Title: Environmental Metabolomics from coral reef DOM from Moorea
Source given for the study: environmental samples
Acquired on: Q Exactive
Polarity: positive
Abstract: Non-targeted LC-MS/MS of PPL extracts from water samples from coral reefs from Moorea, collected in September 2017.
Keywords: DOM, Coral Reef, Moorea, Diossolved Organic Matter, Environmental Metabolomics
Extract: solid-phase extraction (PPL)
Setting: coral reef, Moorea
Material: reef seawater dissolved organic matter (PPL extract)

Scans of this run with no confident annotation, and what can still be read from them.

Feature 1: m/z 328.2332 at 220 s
87.044 100 C4H7O2+
89.060 51 C4H9O2+
117.055 8 C5H9O3+
131.070 27 C6H11O3+ (loss of C8H23NO4)
133.086 36 C6H13O3+ (loss of C8H21NO4)
177.113 10 C8H17O4+ (loss of C6H17NO3)
209.032 7
219.123 62
237.134 25
283.175 30 C12H27O7+ (loss of C2H7N)
293.103 6
296.115 5
310.130 7
311.115 6
Interpretation: Likely formula C14H30O7 ([M+NH4]+, ion C14H34NO7+). (p = 0.79).
Chance of each structure for C14H30O7 [M+NH4]+: 2-[2-[2-[2-(2,2-diethoxyethoxy)ethoxy]ethoxy]ethoxy]ethanol, CCOC(COCCOCCOCCOCCO)OCC: 0.12; other: 0.88

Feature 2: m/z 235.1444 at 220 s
101.023 10
119.034 7
143.034 57
146.084 4
175.123 5 C11H15N2+ (loss of C2H4O2)
188.094 4
203.118 100 C12H15N2O+ (loss of CH4O)
217.098 5
235.145 36 C13H19N2O2+ (precursor)
Interpretation: Best ion formula, uncertain: C13H19N2O2+. (p = 0.55)

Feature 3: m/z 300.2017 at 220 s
87.044 100 C4H7O2+
131.070 19 C6H11O3+ (loss of C6H19NO4)
219.123 28 C10H19O5+ (loss of C2H11NO2)
237.133 8 C10H21O6+ (loss of C2H9NO)
Interpretation: [M+NH4]+ of C12H26O7; best candidate, uncertain: Hexaethylene glycol, OCCOCCOCCOCCOCCOCCO. (p = 0.61).
Chance of each structure for C12H26O7 [M+NH4]+: Hexaethylene glycol, OCCOCCOCCOCCOCCOCCO: 0.61; other: 0.39

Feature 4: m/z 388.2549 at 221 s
89.060 100 C4H9O2+ (*CCOCCO)
133.086 71 C6H13O3+ (*CCOCCOCCO)
177.113 23 C8H17O4+ (*CCOCCOCCOCCO)
247.097 5
289.107 7
293.102 5
307.118 9
325.129 7
335.113 11
335.150 5
343.266 7
353.124 15
371.134 7
371.228 28 C16H35O9+ (loss of NH3)
Interpretation: [M+NH4]+ of C16H34O9, probably Octaethylene glycol, OCCOCCOCCOCCOCCOCCOCCOCCO. (p = 0.85).
Chance of each structure for C16H34O9 [M+NH4]+: Octaethylene glycol, OCCOCCOCCOCCOCCOCCOCCOCCO: 0.85; other: 0.15

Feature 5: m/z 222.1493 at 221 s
108.081 9 C7H10N+ (loss of C6H10O2)
122.096 4 C8H12N+ (loss of C5H8O2)
150.092 17 C9H12NO+ (loss of C4H8O)
162.091 4 C10H12NO+ (loss of C3H8O)
176.143 5 C12H18N+ (loss of CH2O2)
179.107 4 C11H15O2+ (loss of C2H5N)
190.087 24
190.124 4 C12H16NO+ (loss of CH4O)
204.066 5
204.102 11
204.139 20 C13H18NO+ (loss of H2O)
205.050 6
208.097 4
222.149 100 C13H20NO2+ (precursor)
Interpretation: Composition C13H20NO2+; not identified further. (p = 0.99)

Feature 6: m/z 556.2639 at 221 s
87.044 8 C4H7O2+
89.060 100 C4H9O2+
131.070 3
133.086 86 C6H13O3+
177.112 29 C8H17O4+
221.138 6 C10H21O5+
371.228 3
447.344 3
459.280 74 C20H43O11+ (loss of H3NO3S)
476.308 19
Interpretation: [M+NH4]+ of C20H42O14S; best candidate, uncertain: O=S(=O)(O)OCCOCCOCCOCCOCCOCCOCCOCCOCCOCCO. Class: Organic sulfuric acids and derivatives. (p = 0.65).
Chance of each structure for C20H42O14S [M+NH4]+: O=S(=O)(O)OCCOCCOCCOCCOCCOCCOCCOCCOCCOCCO: 0.65; other: 0.35

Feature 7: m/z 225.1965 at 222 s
91.054 5 C7H7+ (loss of C6H18N2O)
93.070 6 C7H9+ (loss of C6H16N2O)
105.070 11 C8H9+ (loss of C5H16N2O)
107.086 11 C8H11+ (loss of C5H14N2O)
119.086 8 C9H11+ (loss of C4H14N2O)
121.065 5 C8H9O+ (loss of C5H16N2)
127.123 7 C7H15N2+ (loss of C6H10O)
133.065 4
133.101 12 C10H13+ (loss of C3H12N2O)
161.096 8
165.055 6
165.091 6
177.091 12
225.197 100 C13H25N2O+ (precursor)
Interpretation: Best ion formula, uncertain: C13H25N2O+. This spectrum alone may not be enough to confirm it. (p = 0.77).
Chance of each structure for C13H24N2O [M+H]+: Dicyclohexylurea, O=C(NC1CCCCC1)NC1CCCCC1: 0.34; other: 0.66

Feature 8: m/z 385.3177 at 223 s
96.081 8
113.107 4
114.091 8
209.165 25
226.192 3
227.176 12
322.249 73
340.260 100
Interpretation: Mass differences fit C2H7N to 340.260. Tentative formulas, best first: C20H41N4O3+ (score 0.78, explains 97%). If right, neutral C20H40N4O3, [M+H]+. Under C20H41N4O3+: fragment formulas: 340.260 C18H34N3O3+, 322.249 C18H32N3O2+, 227.176 C12H23N2O2+, 209.165 C12H21N2O+, 114.091 C6H12NO+, 113.107 C6H13N2+, 96.081 C6H10N+.

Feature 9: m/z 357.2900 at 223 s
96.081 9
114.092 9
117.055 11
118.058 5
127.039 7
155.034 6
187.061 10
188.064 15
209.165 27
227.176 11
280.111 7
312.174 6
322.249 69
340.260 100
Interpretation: By mass alone: 155.034 C7H7O4+, 127.039 C6H7O3+, 117.055 C5H9O3+, 114.092 C6H12NO+, 96.081 C6H10N+.

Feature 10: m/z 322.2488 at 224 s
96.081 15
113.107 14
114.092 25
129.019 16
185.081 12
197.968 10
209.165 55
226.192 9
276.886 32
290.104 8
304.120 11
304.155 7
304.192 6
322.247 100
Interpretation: By mass alone: 114.092 C6H12NO+, 113.107 C6H13N2+, 96.081 C6H10N+.

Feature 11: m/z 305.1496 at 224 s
129.018 28 C5H5O4+ (loss of C11H16N2)
136.076 50 C8H10NO+ (loss of C8H11NO3)
137.084 13 C8H11NO+•
185.082 11 C9H13O4+ (loss of C7H8N2)
242.118 15 C15H16NO2+ (loss of CH5NO2)
243.113 10 C14H15N2O2+ (loss of C2H6O2)
244.120 10 C14H16N2O2+•
259.145 21 C15H19N2O2+ (loss of CH2O2)
269.129 17 C16H17N2O2+ (loss of 2 H2O)
270.113 22 C16H16NO3+ (loss of H2O + NH3)
273.087 38
273.123 18 C15H17N2O3+ (loss of CH4O)
287.139 100 C16H19N2O3+ (loss of H2O)
305.149 51 C16H21N2O4+ (precursor)
Interpretation: Likely formula C16H20N2O4 ([M+H]+, ion C16H21N2O4+). (p = 0.82)

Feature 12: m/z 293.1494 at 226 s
124.076 10 C7H10NO+ (loss of C8H11NO3)
202.123 10 C13H16NO+ (loss of C2H5NO3)
204.139 11 C13H18NO+ (loss of C2H3NO3)
215.084 11
233.095 14
243.114 9 C14H15N2O2+ (loss of CH6O2)
247.147 7
248.128 25 C14H18NO3+ (loss of CH3NO)
261.087 10
261.124 48 C14H17N2O3+ (loss of CH4O)
275.103 22
275.139 23 C15H19N2O3+ (loss of H2O)
276.123 15 C15H18NO4+ (loss of NH3)
293.150 100 C15H21N2O4+ (precursor)
Interpretation: Composition C15H21N2O4+; not identified further. This scan alone may not settle the call. (p = 0.96).
Chance of each structure for C15H20N2O4 [M+H]+: Bripiodionen, CC(C)C1OC(=C2C(=O)C(CC(N)=O)N=C2O)C=CC1C: 0.15; Epiderstatin, CC1CC(C)C(O)=NC1=CC(=O)CC1CC(=O)N=C(O)C1: 0.11; CC1CC(C)C(O)=C(C(=N)CC2CC(=O)NC(=O)C2)C1=O: 0.03; other: 0.71

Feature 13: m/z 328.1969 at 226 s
87.044 3
89.060 26 C4H9O2+ (*CCOCCO)
117.055 100 C5H9O3+
133.086 16 C6H13O3+ (*CCOCCOCCO)
161.081 8 C7H13O4+ (loss of C6H17NO4)
177.112 6 C8H17O4+ (*CCOCCOCCOCCO)
311.170 17 C13H27O8+ (loss of NH3)
Interpretation: [M+NH4]+ of C13H26O8, probably COC(=O)COCCOCCOCCOCCOCCO. Class: Carboxylic acids and derivatives. (p = 0.73).
Chance of each structure for C13H26O8 [M+NH4]+: COC(=O)COCCOCCOCCOCCOCCO: 0.73; other: 0.27

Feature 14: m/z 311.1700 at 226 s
87.044 4
89.060 29 C4H9O2+
117.055 100 C5H9O3+ (loss of C8H18O5)
133.086 13 C6H13O3+ (loss of C7H14O5)
161.081 5 C7H13O4+ (loss of C6H14O4)
177.113 3
233.044 3
251.055 3
266.138 3
279.099 6
279.134 5
293.112 3
293.148 4
294.133 9
Interpretation: Tentatively COC(=O)COCCOCCOCCOCCOCCO or a related isomer (C13H26O8, [M+H]+). (p = 0.51).
Chance of each structure for C13H26O8 [M+H]+: COC(=O)COCCOCCOCCOCCOCCO: 0.21; other: 0.79

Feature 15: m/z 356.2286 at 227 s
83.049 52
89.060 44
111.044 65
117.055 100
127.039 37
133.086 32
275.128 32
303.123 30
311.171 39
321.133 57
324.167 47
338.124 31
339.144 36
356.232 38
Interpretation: Likely formula C15H30O8 ([M+NH4]+, ion C15H34NO8+).

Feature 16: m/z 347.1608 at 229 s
129.018 4
214.110 3
241.098 19 C14H13N2O2+ (loss of C4H10O3)
242.105 6
255.113 5 C15H15N2O2+ (loss of C3H8O3)
283.108 6 C16H15N2O3+ (loss of C2H8O2)
287.139 4 C16H19N2O3+ (loss of C2H4O2)
315.134 100 C17H19N2O4+ (loss of CH4O)
347.162 30 C18H23N2O5+ (precursor)
Interpretation: Tentatively COc1cc(-c2nc3c(n2O)C(=O)CC(C)(C)C3)cc(OC)c1OC or a related isomer (C18H22N2O5, [M+H]+). (p = 0.52)

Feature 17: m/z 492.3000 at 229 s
87.044 100 C4H7O2+
89.060 25 C4H9O2+
95.049 5 C6H7O+
113.060 19 C6H9O2+
117.091 3
131.070 13 C6H11O3+
133.086 17 C6H13O3+
157.086 4 C8H13O3+
175.097 6 C8H15O4+
177.113 4 C8H17O4+
219.123 4
439.121 3
439.255 3
447.347 3
Interpretation: Tentatively OCCOCCOCCOCCOCCOOCCOCCOCCOCCOCCO or a related isomer (C20H42O12, [M+NH4]+). Class: Organooxygen compounds. (p = 0.52).
Chance of each structure for C20H42O12 [M+NH4]+: OCCOCCOCCOCCOCCOOCCOCCOCCOCCOCCO: 0.20; other: 0.80

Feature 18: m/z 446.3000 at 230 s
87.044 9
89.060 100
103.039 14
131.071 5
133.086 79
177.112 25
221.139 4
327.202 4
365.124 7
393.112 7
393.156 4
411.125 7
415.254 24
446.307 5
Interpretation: By mass alone: 133.086 C6H13O3+, 131.071 C6H11O3+, 103.039 C4H7O3+, 89.060 C4H9O2+, 87.044 C4H7O2+. Commonly read as 133.086 (polyethylene glycol unit), 89.060 (polyethylene glycol unit), though other structures fit.

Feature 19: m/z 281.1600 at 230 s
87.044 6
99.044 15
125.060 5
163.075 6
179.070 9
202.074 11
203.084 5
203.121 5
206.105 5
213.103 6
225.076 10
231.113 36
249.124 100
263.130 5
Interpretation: Composition C12H25O7+; not identified further. This scan alone may not settle the call. Some main peaks are unassigned, so the spectrum may be mixed.

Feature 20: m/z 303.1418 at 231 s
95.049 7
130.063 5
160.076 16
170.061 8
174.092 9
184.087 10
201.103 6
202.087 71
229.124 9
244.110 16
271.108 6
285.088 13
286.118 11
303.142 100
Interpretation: Composition C12H24NaO7+; not identified further. Another ion of the same compound would help confirm this.

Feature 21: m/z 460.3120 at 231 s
87.044 5 C4H7O2+
89.060 100 C4H9O2+
131.070 3
133.086 90 C6H13O3+
177.112 29 C8H17O4+
221.139 6 C10H21O5+
283.175 5 C12H27O7+ (loss of C8H19NO3)
327.201 4 C14H31O8+ (loss of C6H15NO2)
361.128 2
371.227 4 C16H35O9+ (loss of C4H11NO)
415.254 42 C18H39O10+ (loss of C2H7N)
425.150 2
447.349 3
460.313 13 C20H46NO10+ (precursor)
Interpretation: [M+NH4]+ of C20H42O10; best candidate, uncertain: PEG-10EO, CCOCCOCCOCCOCCOCCOCCOCCOCCOCCO. Class: Organooxygen compounds. (p = 0.54).
Chance of each structure for C20H42O10 [M+NH4]+: PEG-10EO, CCOCCOCCOCCOCCOCCOCCOCCOCCOCCO: 0.54; other: 0.46

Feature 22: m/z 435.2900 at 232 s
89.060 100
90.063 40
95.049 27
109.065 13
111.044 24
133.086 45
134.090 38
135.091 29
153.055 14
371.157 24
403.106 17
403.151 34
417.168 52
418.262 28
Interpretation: By mass alone: 153.055 C8H9O3+, 135.091 C8H11N2+, 133.086 C6H13O3+, 111.044 C6H7O2+, 109.065 C7H9O+, 95.049 C6H7O+, 89.060 C4H9O2+. Commonly read as 133.086 (polyethylene glycol unit), 89.060 (polyethylene glycol unit), though other structures fit.

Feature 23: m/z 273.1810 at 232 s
96.081 6 C6H10N+ (loss of C7H15NO4)
97.065 2
111.044 10 C6H7O2+ (loss of C7H18N2O2)
114.091 100 C6H12NO+ (loss of C7H13NO3)
115.075 8 C6H11O2+ (loss of C7H14N2O2)
128.071 3
129.055 2
131.118 5 C6H15N2O+ (loss of C7H10O3)
143.070 4 C7H11O3+ (loss of C6H14N2O)
206.118 4 C12H16NO2+ (loss of CH9NO2)
224.128 7 C12H18NO3+ (loss of CH7NO)
241.155 20 C12H21N2O3+ (loss of CH4O)
273.182 18 C13H25N2O4+ (precursor)
Interpretation: Likely formula C13H24N2O4 ([M+H]+, ion C13H25N2O4+). Class: Fatty Acyls. (p = 0.99).
Chance of each structure for C13H24N2O4 [M+H]+: NC(=O)CCCCCNC(=O)CCCCCC(=O)O (in silico): 0.07; COC(=O)CCCCC(=O)NCCCCCC(N)=O (in silico): 0.05; other: 0.88

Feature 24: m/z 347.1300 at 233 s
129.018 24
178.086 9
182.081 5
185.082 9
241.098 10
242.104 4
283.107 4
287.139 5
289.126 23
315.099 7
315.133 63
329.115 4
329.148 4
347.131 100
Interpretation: By mass alone: 129.018 C5H5O4+.

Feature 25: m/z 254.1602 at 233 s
103.075 53 C5H11O2+ (loss of C5H13NO4)
117.055 100 C5H9O3+ (loss of C5H15NO3)
136.039 20
148.040 7
176.034 25
192.102 4
194.081 5
204.029 8
209.129 7
222.041 4
236.056 29
236.091 10
236.131 7
237.134 10 C10H21O6+ (loss of NH3)
Interpretation: Likely formula C10H20O6 ([M+NH4]+, ion C10H24NO6+). This scan alone may not settle the call. (p = 0.93).
Chance of each structure for C10H20O6 [M+NH4]+: methyl 2-[2-[2-(2-methoxyethoxy)ethoxy]ethoxy]acetate, COCCOCCOCCOCC(=O)OC: 0.16; 2-[2-(2-methoxyethoxy)ethoxy]ethyl 2-methoxyacetate, COCCOCCOCCOC(=O)COC: 0.08; other: 0.76

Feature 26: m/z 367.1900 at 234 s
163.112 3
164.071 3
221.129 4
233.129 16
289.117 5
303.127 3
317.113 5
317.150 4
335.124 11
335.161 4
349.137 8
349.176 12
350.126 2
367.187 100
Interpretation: Not annotated.

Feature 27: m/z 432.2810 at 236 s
87.044 5 C4H7O2+
89.060 100 C4H9O2+
133.086 72 C6H13O3+
177.113 18 C8H17O4+
221.138 4
222.100 5
333.135 5
351.106 5
351.146 4
361.129 4
379.141 6
397.113 4
397.157 6
415.254 18 C18H39O10+ (loss of NH3)
Interpretation: Likely Nonaethylene glycol, OCCOCCOCCOCCOCCOCCOCCOCCOCCO or a close isomer (C18H38O10, [M+NH4]+). Class: Organooxygen compounds. (p = 0.84).
Chance of each structure for C18H38O10 [M+NH4]+: Nonaethylene glycol, OCCOCCOCCOCCOCCOCCOCCOCCOCCO: 0.46; other: 0.54

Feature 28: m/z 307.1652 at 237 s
215.118 4 C13H15N2O+ (loss of C3H8O3)
229.134 8 C14H17N2O+ (loss of C2H6O3)
243.114 14
247.023 3
248.129 4 C14H18NO3+ (loss of C2H5NO)
257.093 4
257.128 4 C15H17N2O2+ (loss of CH6O2)
261.159 7 C15H21N2O2+ (loss of CH2O2)
275.103 10
275.139 37 C15H19N2O3+ (loss of CH4O)
289.034 4
289.118 4
289.154 32 C16H21N2O3+ (loss of H2O)
307.165 100 C16H23N2O4+ (precursor)
Interpretation: Best ion formula, uncertain: C16H23N2O4+. (p = 0.52)

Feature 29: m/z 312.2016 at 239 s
83.049 6 C5H7O+
85.029 6 C4H5O2+
87.044 84 C4H7O2+
89.060 6 C4H9O2+
111.044 7 C6H7O2+
117.055 100 C5H9O3+ (loss of C8H21NO4)
129.055 6 C6H9O3+ (loss of C7H21NO4)
131.071 6 C6H11O3+ (loss of C7H19NO4)
143.070 10 C7H11O3+ (loss of C6H19NO4)
161.081 6 C7H13O4+ (loss of C6H17NO3)
175.097 22
203.091 11
263.149 6 C12H23O6+ (loss of CH7NO)
312.197 6
Interpretation: Likely formula C13H26O7 ([M+NH4]+, ion C13H30NO7+). (p = 0.88)
